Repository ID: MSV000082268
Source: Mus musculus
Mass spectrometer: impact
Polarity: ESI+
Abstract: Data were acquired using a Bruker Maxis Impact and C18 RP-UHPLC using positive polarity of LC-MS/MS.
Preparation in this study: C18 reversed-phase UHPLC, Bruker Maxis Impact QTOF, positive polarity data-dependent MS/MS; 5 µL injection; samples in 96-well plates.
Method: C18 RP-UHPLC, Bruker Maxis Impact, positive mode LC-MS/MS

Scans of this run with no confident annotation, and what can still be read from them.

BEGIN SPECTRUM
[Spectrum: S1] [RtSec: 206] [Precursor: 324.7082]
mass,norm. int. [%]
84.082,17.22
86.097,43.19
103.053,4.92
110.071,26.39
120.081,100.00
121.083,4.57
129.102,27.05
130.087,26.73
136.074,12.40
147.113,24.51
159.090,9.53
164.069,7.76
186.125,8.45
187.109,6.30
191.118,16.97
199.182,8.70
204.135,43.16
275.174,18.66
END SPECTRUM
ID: By mass alone: 86.097 C5H12N+, 84.082 C5H10N+. Commonly read as 86.097 (leucine or isoleucine immonium), 84.082 (lysine or pipecolate immonium), though other structures fit. No formula scored well. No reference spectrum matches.

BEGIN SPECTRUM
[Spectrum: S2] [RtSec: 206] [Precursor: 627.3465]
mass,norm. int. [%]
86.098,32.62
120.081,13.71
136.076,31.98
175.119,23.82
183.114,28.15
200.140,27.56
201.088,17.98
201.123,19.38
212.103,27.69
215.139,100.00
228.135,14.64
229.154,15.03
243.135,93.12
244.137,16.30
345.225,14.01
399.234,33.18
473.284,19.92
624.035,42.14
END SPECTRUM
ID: No formula scored well. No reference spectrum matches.

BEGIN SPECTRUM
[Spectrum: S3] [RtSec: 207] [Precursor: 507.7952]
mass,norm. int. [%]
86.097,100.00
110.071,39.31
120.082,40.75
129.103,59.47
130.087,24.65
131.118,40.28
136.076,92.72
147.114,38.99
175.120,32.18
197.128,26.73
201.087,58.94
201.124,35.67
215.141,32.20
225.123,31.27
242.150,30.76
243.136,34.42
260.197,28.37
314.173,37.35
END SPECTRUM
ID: By mass alone: 131.118 C6H15N2O+, 110.071 C5H8N3+, 86.097 C5H12N+. Commonly read as 110.071 (histidine immonium), 86.097 (leucine or isoleucine immonium), though other structures fit. No formula scored well. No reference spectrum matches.

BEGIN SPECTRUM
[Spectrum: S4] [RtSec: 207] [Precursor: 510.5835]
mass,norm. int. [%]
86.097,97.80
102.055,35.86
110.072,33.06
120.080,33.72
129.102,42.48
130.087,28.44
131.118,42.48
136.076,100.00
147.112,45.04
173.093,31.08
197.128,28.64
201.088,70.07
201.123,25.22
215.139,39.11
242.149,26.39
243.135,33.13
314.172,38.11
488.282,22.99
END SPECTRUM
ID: By mass alone: 130.087 C6H12NO2+, 102.055 C4H8NO2+, 86.097 C5H12N+. Commonly read as 86.097 (leucine or isoleucine immonium), though other structures fit. No formula scored well. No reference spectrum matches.

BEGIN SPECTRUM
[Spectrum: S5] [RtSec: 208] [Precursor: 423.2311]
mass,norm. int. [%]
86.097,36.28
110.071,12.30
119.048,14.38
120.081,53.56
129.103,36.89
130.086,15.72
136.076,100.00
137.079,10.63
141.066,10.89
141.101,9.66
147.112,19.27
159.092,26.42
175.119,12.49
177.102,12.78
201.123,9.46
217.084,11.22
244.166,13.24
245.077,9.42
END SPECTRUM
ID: By mass alone: 159.092 C10H11N2+, 141.066 C6H9N2O2+, 110.071 C5H8N3+, 86.097 C5H12N+. Commonly read as 159.092 (tryptophan immonium), 86.097 (leucine or isoleucine immonium), though other structures fit. No formula scored well. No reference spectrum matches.

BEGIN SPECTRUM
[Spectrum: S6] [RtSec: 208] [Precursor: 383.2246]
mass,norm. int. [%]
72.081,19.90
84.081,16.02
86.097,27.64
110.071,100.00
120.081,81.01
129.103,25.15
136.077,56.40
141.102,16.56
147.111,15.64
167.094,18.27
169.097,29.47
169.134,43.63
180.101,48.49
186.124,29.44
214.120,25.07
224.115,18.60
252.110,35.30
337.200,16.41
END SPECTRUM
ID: By mass alone: 169.134 C9H17N2O+, 110.071 C5H8N3+, 86.097 C5H12N+, 84.081 C5H10N+, 72.081 C4H10N+. Commonly read as 110.071 (histidine immonium), 86.097 (leucine or isoleucine immonium), 84.081 (lysine or pipecolate immonium), though other structures fit. No formula scored well. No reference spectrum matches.

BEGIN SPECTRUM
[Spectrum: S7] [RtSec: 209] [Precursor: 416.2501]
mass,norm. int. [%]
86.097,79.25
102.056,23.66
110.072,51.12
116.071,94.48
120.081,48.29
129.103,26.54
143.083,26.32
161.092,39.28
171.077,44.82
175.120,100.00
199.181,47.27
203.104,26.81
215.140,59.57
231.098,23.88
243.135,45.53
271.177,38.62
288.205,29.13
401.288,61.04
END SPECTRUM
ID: By mass alone: 161.092 C6H13N2O3+, 116.071 C5H10NO2+, 102.056 C4H8NO2+, 86.097 C5H12N+. Commonly read as 86.097 (leucine or isoleucine immonium), though other structures fit. No formula scored well. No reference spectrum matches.

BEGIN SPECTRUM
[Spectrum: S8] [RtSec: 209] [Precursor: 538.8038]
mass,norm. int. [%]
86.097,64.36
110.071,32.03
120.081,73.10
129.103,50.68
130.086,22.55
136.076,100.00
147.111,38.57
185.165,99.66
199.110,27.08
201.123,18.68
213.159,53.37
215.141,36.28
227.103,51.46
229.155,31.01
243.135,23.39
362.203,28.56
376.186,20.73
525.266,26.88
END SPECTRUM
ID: By mass alone: 86.097 C5H12N+. Commonly read as 86.097 (leucine or isoleucine immonium), though other structures fit. No formula scored well. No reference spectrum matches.

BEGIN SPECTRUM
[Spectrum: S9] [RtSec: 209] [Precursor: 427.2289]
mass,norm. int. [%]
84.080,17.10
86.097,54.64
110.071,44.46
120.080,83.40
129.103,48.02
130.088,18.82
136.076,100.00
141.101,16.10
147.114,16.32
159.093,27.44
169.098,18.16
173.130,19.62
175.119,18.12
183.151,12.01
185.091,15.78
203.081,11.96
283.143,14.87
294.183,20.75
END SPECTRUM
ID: By mass alone: 110.071 C5H8N3+, 86.097 C5H12N+, 84.080 C5H10N+. Commonly read as 110.071 (histidine immonium), 86.097 (leucine or isoleucine immonium), 84.080 (lysine or pipecolate immonium), though other structures fit. No formula scored well. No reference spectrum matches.

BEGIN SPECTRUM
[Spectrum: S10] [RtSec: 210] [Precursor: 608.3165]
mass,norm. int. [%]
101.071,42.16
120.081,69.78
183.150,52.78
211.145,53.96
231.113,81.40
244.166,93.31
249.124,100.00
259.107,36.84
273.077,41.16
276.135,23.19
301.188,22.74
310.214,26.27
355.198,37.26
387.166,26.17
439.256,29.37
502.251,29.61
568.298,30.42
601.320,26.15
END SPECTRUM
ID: By mass alone: 101.071 C4H9N2O+. No formula scored well. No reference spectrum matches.

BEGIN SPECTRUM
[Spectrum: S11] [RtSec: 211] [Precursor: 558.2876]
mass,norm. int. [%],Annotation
86.097,48.00,C5H12N+
104.053,29.32,
110.071,69.43,C5H8N3+
120.080,100.00,
127.088,34.35,C6H11N2O+
136.075,51.81,
155.081,42.72,C7H11N2O2+
160.079,47.14,
173.129,31.05,C8H17N2O2+
201.123,35.60,C9H17N2O3+
205.099,29.17,
219.133,30.32,C9H19N2O4+
255.147,33.20,
267.109,34.62,C11H15N4O4+
272.171,27.71,C11H22N5O3+
308.172,61.43,
413.733,44.17,
533.283,28.83,C21H39N7O9+•
END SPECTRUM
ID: Best ion formula, uncertain: C23H40N7O9+. The call may need more than this one scan.

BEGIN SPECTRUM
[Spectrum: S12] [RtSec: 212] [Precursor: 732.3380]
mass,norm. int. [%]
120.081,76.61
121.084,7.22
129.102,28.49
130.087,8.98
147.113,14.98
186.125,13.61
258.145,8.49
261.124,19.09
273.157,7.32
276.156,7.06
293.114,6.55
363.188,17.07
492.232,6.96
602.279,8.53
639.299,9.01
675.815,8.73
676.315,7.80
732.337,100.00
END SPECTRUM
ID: By mass alone: 130.087 C6H12NO2+. No formula scored well. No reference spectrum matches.

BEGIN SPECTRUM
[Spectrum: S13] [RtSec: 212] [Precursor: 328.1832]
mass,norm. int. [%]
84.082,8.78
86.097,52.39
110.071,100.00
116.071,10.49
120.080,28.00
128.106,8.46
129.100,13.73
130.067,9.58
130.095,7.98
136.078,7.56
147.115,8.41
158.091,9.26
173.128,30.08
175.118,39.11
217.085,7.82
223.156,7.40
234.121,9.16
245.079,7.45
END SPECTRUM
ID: By mass alone: 116.071 C5H10NO2+, 86.097 C5H12N+. Commonly read as 86.097 (leucine or isoleucine immonium), though other structures fit. No formula scored well. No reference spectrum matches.

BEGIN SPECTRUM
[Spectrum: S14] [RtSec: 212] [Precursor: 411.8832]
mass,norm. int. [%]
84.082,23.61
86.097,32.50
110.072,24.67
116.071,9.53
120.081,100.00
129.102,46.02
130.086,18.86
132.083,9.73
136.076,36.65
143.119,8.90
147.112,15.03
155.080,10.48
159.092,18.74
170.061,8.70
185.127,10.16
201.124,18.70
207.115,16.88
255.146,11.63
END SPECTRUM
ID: By mass alone: 143.119 C7H15N2O+, 116.071 C5H10NO2+, 86.097 C5H12N+, 84.082 C5H10N+. Commonly read as 86.097 (leucine or isoleucine immonium), 84.082 (lysine or pipecolate immonium), though other structures fit. No formula scored well. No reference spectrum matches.

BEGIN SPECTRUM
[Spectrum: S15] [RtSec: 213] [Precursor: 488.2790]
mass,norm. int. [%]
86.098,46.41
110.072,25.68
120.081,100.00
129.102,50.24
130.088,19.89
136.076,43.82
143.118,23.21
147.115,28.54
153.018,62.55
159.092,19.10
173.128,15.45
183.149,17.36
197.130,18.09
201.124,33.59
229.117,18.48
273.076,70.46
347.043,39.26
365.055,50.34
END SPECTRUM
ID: By mass alone: 159.092 C10H11N2+. Commonly read as 159.092 (tryptophan immonium), though other structures fit. No formula scored well. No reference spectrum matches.
